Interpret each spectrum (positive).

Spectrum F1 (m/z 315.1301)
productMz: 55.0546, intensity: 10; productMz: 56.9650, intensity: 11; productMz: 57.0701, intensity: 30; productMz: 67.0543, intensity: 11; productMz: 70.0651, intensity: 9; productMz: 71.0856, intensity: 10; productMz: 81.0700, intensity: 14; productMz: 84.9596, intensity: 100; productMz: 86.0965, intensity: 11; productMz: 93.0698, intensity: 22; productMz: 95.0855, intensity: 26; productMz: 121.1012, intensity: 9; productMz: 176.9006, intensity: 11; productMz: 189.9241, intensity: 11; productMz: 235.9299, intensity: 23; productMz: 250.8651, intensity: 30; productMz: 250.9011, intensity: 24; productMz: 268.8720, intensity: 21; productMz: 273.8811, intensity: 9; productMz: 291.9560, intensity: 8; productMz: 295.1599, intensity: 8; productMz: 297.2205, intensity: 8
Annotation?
Fragments with one fitting formula: 121.1012 C9H13+, 95.0855 C7H11+, 93.0698 C7H9+, 86.0965 C5H12N+, 81.0700 C6H9+, 71.0856 C5H11+, 70.0651 C4H8N+, 67.0543 C5H7+, 57.0701 C4H9+, 55.0546 C4H7+. No confident formula. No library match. Retention time: 351 s.

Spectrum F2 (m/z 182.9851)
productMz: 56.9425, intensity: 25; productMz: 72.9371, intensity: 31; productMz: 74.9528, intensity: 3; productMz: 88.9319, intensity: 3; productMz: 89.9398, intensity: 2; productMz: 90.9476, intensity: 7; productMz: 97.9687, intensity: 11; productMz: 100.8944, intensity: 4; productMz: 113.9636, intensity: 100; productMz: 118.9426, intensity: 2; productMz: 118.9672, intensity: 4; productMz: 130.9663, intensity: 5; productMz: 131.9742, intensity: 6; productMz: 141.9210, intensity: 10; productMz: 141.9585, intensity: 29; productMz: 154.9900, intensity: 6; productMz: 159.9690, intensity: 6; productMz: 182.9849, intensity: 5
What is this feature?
Reads as inorganic or metal-containing ion. Retention time: 352 s.

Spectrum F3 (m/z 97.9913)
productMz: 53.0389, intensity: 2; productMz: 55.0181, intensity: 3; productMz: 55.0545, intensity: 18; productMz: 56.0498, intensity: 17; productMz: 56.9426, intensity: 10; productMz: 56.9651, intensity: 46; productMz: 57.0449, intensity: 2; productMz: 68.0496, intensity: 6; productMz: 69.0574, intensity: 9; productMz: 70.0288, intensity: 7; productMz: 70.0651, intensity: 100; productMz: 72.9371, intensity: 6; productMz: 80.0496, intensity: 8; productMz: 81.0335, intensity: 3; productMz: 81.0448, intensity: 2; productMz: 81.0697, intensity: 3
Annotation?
No confident formula. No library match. Retention time: 352 s.

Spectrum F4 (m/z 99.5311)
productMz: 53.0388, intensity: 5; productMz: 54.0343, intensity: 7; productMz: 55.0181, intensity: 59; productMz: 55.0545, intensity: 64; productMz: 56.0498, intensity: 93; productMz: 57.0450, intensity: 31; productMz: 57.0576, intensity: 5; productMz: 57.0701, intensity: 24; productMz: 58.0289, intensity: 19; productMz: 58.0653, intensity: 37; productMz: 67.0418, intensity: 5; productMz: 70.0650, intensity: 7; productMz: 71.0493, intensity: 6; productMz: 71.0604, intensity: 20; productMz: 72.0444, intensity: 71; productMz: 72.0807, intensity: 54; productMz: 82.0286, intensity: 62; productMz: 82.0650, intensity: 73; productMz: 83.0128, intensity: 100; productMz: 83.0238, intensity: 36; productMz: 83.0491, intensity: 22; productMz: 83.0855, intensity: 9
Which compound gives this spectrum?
No confident formula. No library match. Retention time: 352 s.

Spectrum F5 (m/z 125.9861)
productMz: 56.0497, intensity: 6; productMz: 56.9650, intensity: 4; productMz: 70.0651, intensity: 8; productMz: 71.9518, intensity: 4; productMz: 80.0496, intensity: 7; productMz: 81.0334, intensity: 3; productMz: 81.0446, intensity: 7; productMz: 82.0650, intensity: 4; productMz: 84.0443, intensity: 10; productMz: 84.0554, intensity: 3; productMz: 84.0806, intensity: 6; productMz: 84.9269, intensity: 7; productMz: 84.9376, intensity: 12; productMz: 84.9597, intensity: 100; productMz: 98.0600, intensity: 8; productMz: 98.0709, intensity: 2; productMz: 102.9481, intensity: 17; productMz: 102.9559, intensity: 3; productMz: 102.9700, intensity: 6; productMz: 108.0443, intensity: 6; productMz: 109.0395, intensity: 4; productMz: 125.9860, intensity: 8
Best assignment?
No confident formula. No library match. Retention time: 352 s.

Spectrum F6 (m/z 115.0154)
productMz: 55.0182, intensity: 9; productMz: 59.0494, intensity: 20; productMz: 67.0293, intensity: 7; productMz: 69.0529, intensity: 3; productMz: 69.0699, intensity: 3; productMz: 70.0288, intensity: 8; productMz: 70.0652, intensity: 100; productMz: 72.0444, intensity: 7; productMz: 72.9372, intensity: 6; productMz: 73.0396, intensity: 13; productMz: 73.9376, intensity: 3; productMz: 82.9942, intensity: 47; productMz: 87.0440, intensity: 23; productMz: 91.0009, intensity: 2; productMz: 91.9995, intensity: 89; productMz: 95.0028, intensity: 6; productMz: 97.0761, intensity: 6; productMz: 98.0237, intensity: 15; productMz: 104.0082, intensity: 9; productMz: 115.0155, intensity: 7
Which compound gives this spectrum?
Fragments with one fitting formula: 67.0293 C3H3N2+. No confident formula. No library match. Retention time: 352 s.

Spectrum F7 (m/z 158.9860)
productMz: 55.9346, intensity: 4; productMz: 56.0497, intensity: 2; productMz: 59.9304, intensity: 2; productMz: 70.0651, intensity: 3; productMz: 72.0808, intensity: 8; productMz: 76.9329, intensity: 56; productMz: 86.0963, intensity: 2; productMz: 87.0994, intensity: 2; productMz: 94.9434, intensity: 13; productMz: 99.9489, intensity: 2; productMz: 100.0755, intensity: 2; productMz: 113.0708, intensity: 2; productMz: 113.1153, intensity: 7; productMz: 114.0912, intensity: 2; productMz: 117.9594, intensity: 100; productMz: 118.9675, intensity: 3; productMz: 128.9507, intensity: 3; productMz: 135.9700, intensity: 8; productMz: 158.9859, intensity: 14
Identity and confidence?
Reads as chromium adduct ion (CrC3H6N3Na+). Retention time: 352 s.

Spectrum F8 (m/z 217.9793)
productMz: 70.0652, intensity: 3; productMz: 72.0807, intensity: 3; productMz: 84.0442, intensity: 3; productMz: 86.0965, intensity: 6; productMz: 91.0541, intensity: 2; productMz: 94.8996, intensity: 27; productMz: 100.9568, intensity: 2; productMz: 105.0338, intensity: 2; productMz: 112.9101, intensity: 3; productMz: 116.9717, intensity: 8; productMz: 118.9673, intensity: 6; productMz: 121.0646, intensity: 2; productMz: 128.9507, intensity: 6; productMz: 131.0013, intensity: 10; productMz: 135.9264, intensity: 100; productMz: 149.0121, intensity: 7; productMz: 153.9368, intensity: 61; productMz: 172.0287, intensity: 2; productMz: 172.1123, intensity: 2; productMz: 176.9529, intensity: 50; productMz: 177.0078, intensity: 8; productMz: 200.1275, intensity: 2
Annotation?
Reads as inorganic or metal-containing ion. Retention time: 353 s.

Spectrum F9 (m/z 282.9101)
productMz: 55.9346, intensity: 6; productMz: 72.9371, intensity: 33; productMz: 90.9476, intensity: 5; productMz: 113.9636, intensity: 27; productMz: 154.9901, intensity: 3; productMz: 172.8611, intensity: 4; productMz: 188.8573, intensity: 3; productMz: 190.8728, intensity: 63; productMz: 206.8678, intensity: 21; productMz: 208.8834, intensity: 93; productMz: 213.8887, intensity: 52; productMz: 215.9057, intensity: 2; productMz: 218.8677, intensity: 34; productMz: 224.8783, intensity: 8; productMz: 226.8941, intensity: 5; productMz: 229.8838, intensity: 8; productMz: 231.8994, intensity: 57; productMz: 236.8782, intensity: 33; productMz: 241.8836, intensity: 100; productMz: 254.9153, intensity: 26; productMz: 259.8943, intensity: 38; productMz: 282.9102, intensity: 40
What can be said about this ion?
Reads as inorganic or metal-containing ion. Retention time: 353 s.

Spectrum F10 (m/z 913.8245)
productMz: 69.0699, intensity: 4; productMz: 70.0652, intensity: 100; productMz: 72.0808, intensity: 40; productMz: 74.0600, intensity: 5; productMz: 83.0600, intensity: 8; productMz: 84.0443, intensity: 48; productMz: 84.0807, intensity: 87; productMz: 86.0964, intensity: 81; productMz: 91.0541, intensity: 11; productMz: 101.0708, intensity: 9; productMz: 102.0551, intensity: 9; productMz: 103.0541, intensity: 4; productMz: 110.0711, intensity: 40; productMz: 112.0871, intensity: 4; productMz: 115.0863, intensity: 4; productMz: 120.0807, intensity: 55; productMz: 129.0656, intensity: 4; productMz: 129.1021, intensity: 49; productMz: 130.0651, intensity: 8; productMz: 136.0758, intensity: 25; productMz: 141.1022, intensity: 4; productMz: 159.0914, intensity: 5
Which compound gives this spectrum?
Fragments with one fitting formula: 159.0914 C10H11N2+, 136.0758 C8H10NO+, 130.0651 C9H8N+, 129.1021 C6H13N2O+, 120.0807 C8H10N+, 110.0711 C5H8N3+, 102.0551 C4H8NO2+, 101.0708 C4H9N2O+, 91.0541 C7H7+, 86.0964 C5H12N+, 84.0807 C5H10N+, 84.0443 C4H6NO+, 83.0600 C4H7N2+, 72.0808 C4H10N+, 70.0652 C4H8N+. Commonly read as 136.0758 (tyrosine immonium), 120.0807 (phenylalanine immonium), 110.0711 (histidine immonium), though other structures fit. No confident formula. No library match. Retention time: 353 s.

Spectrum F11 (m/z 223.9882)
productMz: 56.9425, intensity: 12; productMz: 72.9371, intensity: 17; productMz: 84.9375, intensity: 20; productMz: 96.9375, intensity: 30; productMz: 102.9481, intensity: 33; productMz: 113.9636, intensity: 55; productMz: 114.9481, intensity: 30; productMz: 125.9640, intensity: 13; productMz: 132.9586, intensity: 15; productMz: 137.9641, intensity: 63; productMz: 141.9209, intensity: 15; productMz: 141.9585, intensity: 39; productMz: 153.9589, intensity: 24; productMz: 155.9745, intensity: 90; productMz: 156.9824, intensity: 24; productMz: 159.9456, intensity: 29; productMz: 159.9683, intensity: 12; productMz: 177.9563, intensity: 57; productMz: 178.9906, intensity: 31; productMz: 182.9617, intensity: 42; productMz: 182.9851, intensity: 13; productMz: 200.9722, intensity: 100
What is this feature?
Reads as inorganic or metal-containing ion. Retention time: 354 s.

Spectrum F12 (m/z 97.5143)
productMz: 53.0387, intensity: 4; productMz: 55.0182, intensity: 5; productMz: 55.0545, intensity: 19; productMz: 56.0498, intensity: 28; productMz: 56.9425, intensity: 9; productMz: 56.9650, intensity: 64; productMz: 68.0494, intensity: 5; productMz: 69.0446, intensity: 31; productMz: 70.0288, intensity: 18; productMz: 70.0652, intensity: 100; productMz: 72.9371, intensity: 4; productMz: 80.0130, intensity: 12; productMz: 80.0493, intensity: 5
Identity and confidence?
No confident formula. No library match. Retention time: 355 s.

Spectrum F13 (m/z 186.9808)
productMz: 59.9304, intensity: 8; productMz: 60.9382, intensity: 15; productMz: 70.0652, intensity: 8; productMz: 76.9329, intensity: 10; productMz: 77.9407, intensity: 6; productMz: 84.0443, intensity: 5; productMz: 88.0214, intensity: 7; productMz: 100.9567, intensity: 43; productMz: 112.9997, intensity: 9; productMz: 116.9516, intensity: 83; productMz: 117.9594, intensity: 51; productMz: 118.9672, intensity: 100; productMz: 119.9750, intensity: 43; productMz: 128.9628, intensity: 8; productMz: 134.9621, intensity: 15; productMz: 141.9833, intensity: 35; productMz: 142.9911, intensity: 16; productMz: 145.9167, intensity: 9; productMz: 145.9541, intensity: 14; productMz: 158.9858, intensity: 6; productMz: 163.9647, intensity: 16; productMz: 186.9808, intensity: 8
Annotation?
Reads as inorganic or metal-containing ion. Retention time: 355 s.

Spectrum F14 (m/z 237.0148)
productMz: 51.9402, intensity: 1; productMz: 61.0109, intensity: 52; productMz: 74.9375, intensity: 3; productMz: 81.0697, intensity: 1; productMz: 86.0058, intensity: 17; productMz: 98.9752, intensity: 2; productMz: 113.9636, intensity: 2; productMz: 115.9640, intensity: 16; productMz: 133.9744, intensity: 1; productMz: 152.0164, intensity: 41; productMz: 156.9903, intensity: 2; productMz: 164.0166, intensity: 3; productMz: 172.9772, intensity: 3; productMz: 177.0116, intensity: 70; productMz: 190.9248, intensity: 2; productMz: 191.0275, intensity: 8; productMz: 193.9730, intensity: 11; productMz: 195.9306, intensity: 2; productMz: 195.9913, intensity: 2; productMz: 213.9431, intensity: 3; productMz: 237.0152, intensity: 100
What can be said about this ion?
Tentatively 2-(4,5-dihydro-1,3-thiazol-2-yl)-1,3-benzothiazol-6-ol, Oc1ccc2nc(C3=NCCS3)sc2c1 (C10H8N2OS2, [M+H]+). Retention time: 355 s.
Peaks: 61.0109 C2H5S+ (loss of C8H4N2OS); 86.0058 C3H4NS+ (loss of C7H5NOS); 152.0164 C7H6NOS+ (loss of C3H3NS); 177.0116 C8H5N2OS+ (loss of C2H4S); 191.0275 C9H7N2OS+ (loss of CH2S); 237.0152 precursor
Possible structures for C10H8N2OS2 [M+H]+ (probability): 2-(4,5-dihydro-1,3-thiazol-2-yl)-1,3-benzothiazol-6-ol, Oc1ccc2nc(C3=NCCS3)sc2c1 52%; none of these 48%

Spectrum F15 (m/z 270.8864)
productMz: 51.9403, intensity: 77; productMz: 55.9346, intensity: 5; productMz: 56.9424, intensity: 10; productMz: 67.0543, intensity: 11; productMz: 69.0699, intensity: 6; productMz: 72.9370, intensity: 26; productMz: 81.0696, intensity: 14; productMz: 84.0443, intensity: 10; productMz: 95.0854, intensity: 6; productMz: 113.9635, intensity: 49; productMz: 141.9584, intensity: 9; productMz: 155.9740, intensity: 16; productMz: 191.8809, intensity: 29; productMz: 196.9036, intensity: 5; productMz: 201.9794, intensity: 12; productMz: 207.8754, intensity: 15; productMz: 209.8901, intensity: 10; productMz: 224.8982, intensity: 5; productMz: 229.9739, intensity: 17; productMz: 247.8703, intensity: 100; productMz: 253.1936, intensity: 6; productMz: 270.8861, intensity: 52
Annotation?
Reads as inorganic or metal-containing ion. Retention time: 355 s.

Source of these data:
Instrument: Q Exactive
Sample metadata: method: C8 reverse phase, positive mode, Q Exactive ddMS2; run type: pooled QC
Title: Mice GIMap Small-Intestine Positive
